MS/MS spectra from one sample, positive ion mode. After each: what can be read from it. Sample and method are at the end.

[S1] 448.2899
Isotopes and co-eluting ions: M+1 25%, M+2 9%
pico 55.8954 intens. 36
pico 103.1409 intens. 33
pico 129.0182 intens. 100 <C5H5O4+>
pico 157.0138 intens. 59 <C6H5O5+>
pico 159.9312 intens. 41
pico 185.0806 intens. 94 <C9H13O4+>
pico 273.0975 intens. 34
pico 355.3575 intens. 35
pico 435.4246 intens. 40
-> Tentative composition C22H42NO8+. Estimated probability 0.65. RT 12.1 min.
Chance of each structure for C22H38O8 [M+NH4]+: 2-(2-hexadecanoyloxy-2-oxoethyl)-2-hydroxybutanedioic acid, CCCCCCCCCCCCCCCC(=O)OC(=O)CC(O)(CC(=O)O)C(=O)O, p=0.12; CCCCCCCCCCCCCCCC(=O)OC(O)C(O)C1OC(=O)C(O)=C1O, p=0.03; none of these, p=0.85

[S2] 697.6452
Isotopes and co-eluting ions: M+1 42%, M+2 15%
pico 53.9435 intens. 14
pico 56.0001 intens. 13
pico 100.1119 intens. 94 <C6H14N+>
pico 117.1382 intens. 23 <C6H17N2+>
pico 157.1702 intens. 15 <C9H21N2+>
pico 244.0249 intens. 19
pico 272.9046 intens. 17
pico 379.3651 intens. 45
pico 381.3833 intens. 100 <C24H49N2O+>
pico 397.3766 intens. 46
pico 643.6104 intens. 42
pico 661.6195 intens. 45
-> C42H85N2O5+; most likely C42H84N2O5 as [M+H]+. No structure assigned. Class: Fatty Acyls. Estimated probability 0.79. RT 12.1 min.
Chance of each structure for C42H84N2O5 [M+H]+: CCCCCCC(O)CCCCCCCCCCC(=O)NCCCCCCNC(=O)CCCCCCCCCCC(O)CCCCCCO (in silico), p=0.16; none of these, p=0.84

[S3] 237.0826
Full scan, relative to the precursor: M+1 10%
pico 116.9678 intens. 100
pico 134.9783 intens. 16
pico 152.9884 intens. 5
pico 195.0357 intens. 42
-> Probably not a sample metabolite as such: calcium adduct ion, CaC8H21O3S+. Estimated probability 0.93. RT 12.1 min.

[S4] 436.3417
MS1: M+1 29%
pico 57.0701 intens. 11 <C4H9+>
pico 71.0855 intens. 17 <C5H11+>
pico 149.0231 intens. 100 <C8H5O3+>
pico 167.0333 intens. 17 <C8H7O4+>
-> C26H46NO4+; most likely C26H42O4 as [M+NH4]+. No structure assigned. Class: Benzene and substituted derivatives. Estimated probability 0.93. RT 12.1 min.
Chance of each structure for C26H42O4 [M+NH4]+: Dinonyl phthalate, CCCCCCCCCOC(=O)c1ccccc1C(=O)OCCCCCCCCC, p=0.11; Octyl decyl phthalate, CCCCCCCCCCOC(=O)c1ccccc1C(=O)OCCCCCCCC, p=0.05; 1-O-heptyl 2-O-undecyl benzene-1,2-dicarboxylate, CCCCCCCCCCCOC(=O)c1ccccc1C(=O)OCCCCCCC, p=0.04; bis(2-ethylheptyl) benzene-1,2-dicarboxylate, CCCCCC(CC)COC(=O)c1ccccc1C(=O)OCC(CC)CCCCC, p=0.03; none of these, p=0.77

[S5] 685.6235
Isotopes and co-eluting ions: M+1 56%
pico 105.0698 intens. 63 <C8H9+>
pico 117.0701 intens. 16 <C9H9+>
pico 199.1847 intens. 13
pico 384.3257 intens. 67 <C26H42NO+>
pico 386.3406 intens. 100 <C26H44NO+>
pico 403.3684 intens. 15 <C26H47N2O+>
-> C44H81N2O3+; most likely C44H80N2O3 as [M+H]+. No structure assigned. This scan alone may not settle the call. Estimated probability 0.78. RT 12.1 min.
Chance of each structure for C44H80N2O3 [M+H]+: CCCCCCCCCCCCCCCCCC(=O)NCc1cccc(CNC(=O)CCCCCCCCCCC(O)CCCCCC)c1, p=0.22; none of these, p=0.78

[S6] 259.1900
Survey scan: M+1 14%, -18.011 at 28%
pico 57.0699 intens. 31 <C4H9+>
pico 71.0856 intens. 23 <C5H11+>
pico 83.0495 intens. 13 <C5H7O+>
pico 101.0598 intens. 76 <C5H9O2+>
pico 111.0439 intens. 70 <C6H7O2+>
pico 121.1261 intens. 13
pico 129.0178 intens. 68
pico 129.0544 intens. 100 <C6H9O3+>
pico 147.0646 intens. 44 <C6H11O4+>
pico 197.1613 intens. 10
-> Likely Mono(2-ethylhexyl) adipate, CCCCC(CC)COC(=O)CCCCC(=O)O or a close isomer (C14H26O4, [M+H]+). Estimated probability 0.81. RT 12.1 min.
Chance of each structure for C14H26O4 [M+H]+: Mono(2-ethylhexyl) adipate, CCCCC(CC)COC(=O)CCCCC(=O)O, p=0.40; Diisobutyl adipate, CC(C)COC(=O)CCCCC(=O)OCC(C)C, p=0.04; none of these, p=0.56

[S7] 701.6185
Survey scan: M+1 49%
pico 81.0698 intens. 2
pico 95.0854 intens. 2
pico 105.0697 intens. 20 <C8H9+>
pico 117.0697 intens. 14 <C9H9+>
pico 122.0963 intens. 3
pico 131.0853 intens. 17 <C10H11+>
pico 143.0850 intens. 3
pico 145.1012 intens. 6 <C11H13+>
pico 159.1162 intens. 3
pico 171.1169 intens. 2
pico 173.1324 intens. 3
pico 187.1479 intens. 3
pico 201.1636 intens. 3
pico 355.2986 intens. 11 <C25H39O+>
pico 367.2997 intens. 5 <C26H39O+>
pico 384.3252 intens. 100 <C26H42NO+>
pico 401.3516 intens. 41 <C26H45N2O+>
pico 665.5991 intens. 8 <C44H77N2O2+ (loss of 2 H2O)>
-> [M+H]+ of C44H80N2O4; a weak lead is CCCCCCC(O)CCCCCCCCCCC(=O)NCc1cccc(CNC(=O)CCCCCCCCCCC(O)CCCCCC)c1 or something close to it. Estimated probability 0.54. RT 12.1 min.
Chance of each structure for C44H80N2O4 [M+H]+: CCCCCCC(O)CCCCCCCCCCC(=O)NCc1cccc(CNC(=O)CCCCCCCCCCC(O)CCCCCC)c1, p=0.54; none of these, p=0.46

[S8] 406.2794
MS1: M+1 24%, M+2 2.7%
pico 91.9912 intens. 22
pico 129.0176 intens. 91 <C5H5O4+>
pico 132.0390 intens. 16
pico 171.1788 intens. 18
pico 185.0806 intens. 100 <C9H13O4+>
-> C20H40NO7+; most likely C20H36O7 as [M+NH4]+. No structure assigned. This scan alone may not settle the call. Estimated probability 0.93. RT 12.1 min.
Chance of each structure for C20H36O7 [M+NH4]+: CCCCCCOC(=O)C(O)(CC(=O)OCCCC)CC(=O)OCCCC, p=0.25; CCCCCCOC(=O)CC(O)(CC(=O)OCCCC)C(=O)OCCCC (in silico), p=0.13; tributyl 2-ethoxypropane-1,2,3-tricarboxylate, CCCCOC(=O)CC(CC(=O)OCCCC)(OCC)C(=O)OCCCC, p=0.03; none of these, p=0.59

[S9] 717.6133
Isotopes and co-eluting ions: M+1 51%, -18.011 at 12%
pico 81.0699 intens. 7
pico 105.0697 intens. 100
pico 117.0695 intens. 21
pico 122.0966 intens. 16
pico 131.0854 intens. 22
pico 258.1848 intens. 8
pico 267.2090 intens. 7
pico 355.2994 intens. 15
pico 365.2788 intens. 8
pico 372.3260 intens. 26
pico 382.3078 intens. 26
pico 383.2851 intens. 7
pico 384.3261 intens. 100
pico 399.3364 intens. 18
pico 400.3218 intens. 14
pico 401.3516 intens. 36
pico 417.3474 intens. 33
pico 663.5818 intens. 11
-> Mass differences fit 3 H2O to 663.5818. Candidate ion formulas, none certain: C44H81N2O5+ (94% of fragment height). Assuming C44H81N2O5+: fragments: 663.5818 C44H75N2O2+, 417.3474 C26H45N2O2+, 401.3516 C26H45N2O+, 400.3218 C26H42NO2+, 399.3364 C26H43N2O+, 384.3261 C26H42NO+, 372.3260 C25H42NO+, 365.2788 C21H37N2O3+, 355.2994 C25H39O+, 258.1848 C17H24NO+, 131.0854 C10H11+, 122.0966 C8H12N+, 117.0695 C9H9+, 105.0697 C8H9+, 81.0699 C6H9+. RT 12.2 min.

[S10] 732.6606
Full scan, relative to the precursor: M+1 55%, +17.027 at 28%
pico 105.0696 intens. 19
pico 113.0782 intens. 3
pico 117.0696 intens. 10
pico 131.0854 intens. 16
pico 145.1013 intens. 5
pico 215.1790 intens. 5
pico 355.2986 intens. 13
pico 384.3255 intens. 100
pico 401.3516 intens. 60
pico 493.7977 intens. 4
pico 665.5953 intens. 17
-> By mass alone: 131.0854 C10H11+, 117.0696 C9H9+, 105.0696 C8H9+. Candidate ion formulas, none certain: C45H86N3O4+ (91% of fragment height). RT 12.2 min.

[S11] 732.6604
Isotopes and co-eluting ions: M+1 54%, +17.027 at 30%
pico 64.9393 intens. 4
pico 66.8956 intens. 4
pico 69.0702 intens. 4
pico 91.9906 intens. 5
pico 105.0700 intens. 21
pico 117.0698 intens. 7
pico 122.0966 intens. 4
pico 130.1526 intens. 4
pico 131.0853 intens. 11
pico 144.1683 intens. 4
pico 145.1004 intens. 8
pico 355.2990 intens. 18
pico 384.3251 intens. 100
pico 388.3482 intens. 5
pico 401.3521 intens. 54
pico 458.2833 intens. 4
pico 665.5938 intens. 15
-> By mass alone: 145.1004 C11H13+, 131.0853 C10H11+, 117.0698 C9H9+, 105.0700 C8H9+. RT 12.1 min.

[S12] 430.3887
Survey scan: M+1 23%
pico 60.0809 intens. 100 <C3H10N+>
pico 64.0270 intens. 3
pico 68.0786 intens. 4
pico 127.9507 intens. 5
pico 198.1521 intens. 4
pico 209.8979 intens. 5
pico 280.3079 intens. 4
pico 351.3643 intens. 4
pico 389.3799 intens. 5
-> Tentative composition C25H52NO4+. Estimated probability 0.71. RT 12.1 min.

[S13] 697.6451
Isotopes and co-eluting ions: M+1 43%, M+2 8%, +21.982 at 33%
pico 100.1122 intens. 95 <C6H14N+>
pico 118.1274 intens. 19
pico 292.2878 intens. 19
pico 363.6936 intens. 17
pico 364.3559 intens. 37 <C24H46NO+>
pico 379.3687 intens. 56 <C24H47N2O+>
pico 380.3517 intens. 19 <C24H46NO2+>
pico 381.3829 intens. 100 <C24H49N2O+>
pico 397.3740 intens. 36
pico 484.7947 intens. 20
pico 522.2802 intens. 17
pico 530.0062 intens. 16
pico 643.6092 intens. 46
pico 661.6203 intens. 49
-> C42H85N2O5+; most likely C42H84N2O5 as [M+H]+. No structure assigned. Estimated probability 0.78. RT 12.2 min.
Chance of each structure for C42H84N2O5 [M+H]+: CCCCCCC(O)CCCCCCCCCCC(=O)NCCCCCCNC(=O)CCCCCCCCCCC(O)CCCCCCO (in silico), p=0.16; none of these, p=0.84

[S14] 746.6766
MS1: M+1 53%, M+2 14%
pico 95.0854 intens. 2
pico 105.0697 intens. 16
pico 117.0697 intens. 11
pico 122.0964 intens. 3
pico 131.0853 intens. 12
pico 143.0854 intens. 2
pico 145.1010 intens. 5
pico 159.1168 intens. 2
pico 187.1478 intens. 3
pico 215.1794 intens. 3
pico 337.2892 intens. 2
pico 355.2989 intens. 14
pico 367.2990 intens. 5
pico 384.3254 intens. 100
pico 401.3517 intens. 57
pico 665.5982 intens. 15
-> By mass alone: 131.0853 C10H11+, 117.0697 C9H9+, 105.0697 C8H9+. Candidate ion formulas, none certain: C46H88N3O4+ (100% of fragment height). RT 12.1 min.

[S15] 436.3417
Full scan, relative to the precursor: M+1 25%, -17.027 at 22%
pico 57.0700 intens. 7 <C4H9+>
pico 67.9286 intens. 5
pico 68.0792 intens. 6
pico 71.0855 intens. 12 <C5H11+>
pico 99.0225 intens. 6
pico 120.9520 intens. 6
pico 149.0232 intens. 100 <C8H5O3+>
pico 327.6627 intens. 8
pico 380.3325 intens. 7
-> Likely Diisononyl phthalate, CC(C)CCCCCCOC(=O)c1ccccc1C(=O)OCCCCCCC(C)C or a close isomer (C26H42O4, [M+NH4]+). Estimated probability 0.85. RT 12.2 min.
Chance of each structure for C26H42O4 [M+NH4]+: Diisononyl phthalate, CC(C)CCCCCCOC(=O)c1ccccc1C(=O)OCCCCCCC(C)C, p=0.39; Bis(3,5,5-trimethylhexyl) phthalate, CC(CCOC(=O)c1ccccc1C(=O)OCCC(C)CC(C)(C)C)CC(C)(C)C, p=0.06; Dinonyl phthalate, CCCCCCCCCOC(=O)c1ccccc1C(=O)OCCCCCCCCC, p=0.04; none of these, p=0.51

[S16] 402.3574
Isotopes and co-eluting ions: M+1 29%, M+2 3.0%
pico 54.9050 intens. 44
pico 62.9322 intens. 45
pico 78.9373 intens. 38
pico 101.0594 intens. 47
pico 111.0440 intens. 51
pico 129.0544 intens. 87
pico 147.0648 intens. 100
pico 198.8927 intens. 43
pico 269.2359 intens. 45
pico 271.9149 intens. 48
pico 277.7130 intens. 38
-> C23H48NO4+; most likely C23H44O4 as [M+NH4]+. No structure assigned. RT 12.2 min.

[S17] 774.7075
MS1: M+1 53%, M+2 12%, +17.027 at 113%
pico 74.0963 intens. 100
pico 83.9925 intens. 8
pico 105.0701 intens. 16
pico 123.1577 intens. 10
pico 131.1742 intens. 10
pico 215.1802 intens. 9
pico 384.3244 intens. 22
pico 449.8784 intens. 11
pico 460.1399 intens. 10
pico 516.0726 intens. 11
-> By mass alone: 105.0701 C8H9+, 74.0963 C4H12N+. RT 12.2 min.

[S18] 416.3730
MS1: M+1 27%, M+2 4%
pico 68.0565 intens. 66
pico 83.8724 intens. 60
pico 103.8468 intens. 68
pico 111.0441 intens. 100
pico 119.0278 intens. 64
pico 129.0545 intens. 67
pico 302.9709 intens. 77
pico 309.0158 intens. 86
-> Tentative composition C24H50NO4+. Some main peaks are unassigned, so the spectrum may be mixed. RT 12.1 min.

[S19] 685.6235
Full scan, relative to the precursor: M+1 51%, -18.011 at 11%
pico 79.0705 intens. 9
pico 90.9795 intens. 10
pico 96.8699 intens. 9
pico 105.0700 intens. 50 <C8H9+>
pico 131.0856 intens. 18 <C10H11+>
pico 168.2182 intens. 11
pico 294.0704 intens. 11
pico 384.3262 intens. 55 <C26H42NO+>
pico 386.3399 intens. 100 <C26H44NO+>
pico 403.3644 intens. 21
pico 456.9426 intens. 13
pico 482.3297 intens. 12
pico 486.4062 intens. 12 <C32H54O3+•>
-> C44H81N2O3+; most likely C44H77NO3 as [M+NH4]+. No structure assigned. This scan alone may not settle the call. Estimated probability 0.71. RT 12.2 min.

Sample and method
Organism or sample type: Homo sapiens
Mass spectrometer: Thermo Q Exactive Orbitrap
Genotype: wild type
Method: reversed phase C30, positive mode
Material: lung cancer cells
Strain: A549
Treatment: 13C3 serine tracer
Time: 24 hours
Dataset: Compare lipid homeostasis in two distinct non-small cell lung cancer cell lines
